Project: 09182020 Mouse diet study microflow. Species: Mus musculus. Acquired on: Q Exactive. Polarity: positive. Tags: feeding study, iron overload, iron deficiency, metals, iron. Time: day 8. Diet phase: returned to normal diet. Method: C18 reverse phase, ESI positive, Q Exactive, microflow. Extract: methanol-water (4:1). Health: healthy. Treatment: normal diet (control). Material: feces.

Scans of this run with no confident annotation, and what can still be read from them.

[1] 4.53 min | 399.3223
Masse 363.3010 Int. 100 [C22H39N2O2+]
Masse 381.3118 Int. 48 [C22H41N2O3+]
Masse 334.2744 Int. 20 [C21H36NO2+]
Masse 81.0705 Int. 20 [C6H9+]
Masse 316.2648 Int. 18 [C21H34NO+]
Masse 109.1017 Int. 16 [C8H13+]
Masse 399.3246 Int. 16 [C22H43N2O4+ precursor]
Masse 95.0862 Int. 13 [C7H11+]
Masse 231.2115 Int. 9
Masse 119.0857 Int. 8 [C9H11+]
Masse 121.1018 Int. 8
Masse 274.1068 Int. 7
Masse 363.2578 Int. 7
Masse 276.1674 Int. 7
Masse 135.1172 Int. 7 [C10H15+]
Masse 105.0705 Int. 7 [C8H9+]
Masse 147.1173 Int. 6 [C11H15+]
Masse 88.0762 Int. 6 [C4H10NO+]
Result: C22H43N2O4+; most likely C22H42N2O4 as [M+H]+. No structure assigned.

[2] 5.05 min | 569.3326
Masse 355.2634 Int. 100 [C24H35O2+]
Masse 373.2739 Int. 13 [C24H37O3+]
Masse 143.0340 Int. 10 [C6H7O4+]
Masse 353.2483 Int. 6
Masse 245.1536 Int. 6 [C16H21O2+]
Masse 337.2516 Int. 6
Masse 159.1170 Int. 5 [C12H15+]
Masse 319.2429 Int. 5
Masse 213.1641 Int. 4 [C16H21+]
Masse 227.1430 Int. 4 [C16H19O+]
Masse 199.1483 Int. 4
Masse 145.1016 Int. 4
Masse 209.1329 Int. 4
Masse 147.1168 Int. 4
Masse 105.0703 Int. 4
Masse 107.0860 Int. 3
Masse 247.1687 Int. 3
Masse 133.1013 Int. 3
Result: C30H49O10+; most likely C30H48O10 as [M+H]+. No structure assigned. Class: Steroids and steroid derivatives.

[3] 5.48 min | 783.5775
Masse 355.2632 Int. 100 [C24H35O2+]
Masse 373.2739 Int. 93 [C24H37O3+]
Masse 309.2576 Int. 91 [C23H33+]
Masse 391.2847 Int. 34 [C24H39O4+]
Masse 337.2527 Int. 27 [C24H33O+]
Masse 145.1012 Int. 23 [C11H13+]
Masse 357.2764 Int. 10
Masse 149.1324 Int. 9 [C11H17+]
Masse 319.2435 Int. 9 [C24H31+]
Masse 215.1800 Int. 9 [C16H23+]
Masse 310.2606 Int. 7
Masse 199.1483 Int. 6 [C15H19+]
Masse 147.1170 Int. 6 [C11H15+]
Masse 356.2676 Int. 5
Masse 374.2770 Int. 5
Masse 255.1747 Int. 5 [C18H23O+]
Masse 161.1328 Int. 5 [C12H17+]
Masse 245.1535 Int. 5 [C16H21O2+]
Result: Ion formula probably C48H79O8+. The call may need more than this one scan.
Structure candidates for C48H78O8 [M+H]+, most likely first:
  CC(CCC(=O)O)C1CCC2C3C(O)CC4CC(OC(=O)CCC(C)C5CCC6C7C(O)CC8CC(O)CCC8(C)C7CC(O)C56C)CCC4(C)C3CCC12C: 0.20
  CC(CCC(=O)OC1CCC2(C)C(C1)CC(O)C1C2CC(O)C2(C)C(C(C)CCC(=O)O)CCC12)C1CCC2C3CCC4CC(O)CCC4(C)C3CC(O)C12C: 0.05
  CC(CCC(=O)OC1CCC2(C)C(C1)CC(O)C1C2CC(O)C2(C)C(C(C)CCC(=O)O)CCC12)C1CCC2C3C(O)CC4CC(O)CCC4(C)C3CCC12C: 0.04
  other: 0.71

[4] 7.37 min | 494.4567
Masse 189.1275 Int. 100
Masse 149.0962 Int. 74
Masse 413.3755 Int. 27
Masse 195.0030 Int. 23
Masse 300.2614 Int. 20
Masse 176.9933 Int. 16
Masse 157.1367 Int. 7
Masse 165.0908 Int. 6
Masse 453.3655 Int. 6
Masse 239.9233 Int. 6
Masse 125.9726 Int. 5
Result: Tentative formulas, best first: C31H60NO3+ (score 0.80, explains 43%). Under C31H60NO3+: assigned ions: 189.1275 C13H17O+, 165.0908 C10H13O2+, 149.0962 C10H13O+.

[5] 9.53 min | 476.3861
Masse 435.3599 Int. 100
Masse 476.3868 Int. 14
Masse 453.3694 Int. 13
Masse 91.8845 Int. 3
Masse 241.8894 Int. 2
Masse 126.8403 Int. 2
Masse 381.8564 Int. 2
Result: Tentative formulas, best first: C26H55NO4P+ (score 0.41, explains 42%).

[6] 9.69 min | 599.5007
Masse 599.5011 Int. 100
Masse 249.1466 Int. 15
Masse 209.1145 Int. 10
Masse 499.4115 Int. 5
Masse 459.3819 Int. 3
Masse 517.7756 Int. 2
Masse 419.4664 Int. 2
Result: Tentative formulas, best first: C37H68NaO4+ (score 0.11, explains 81%).
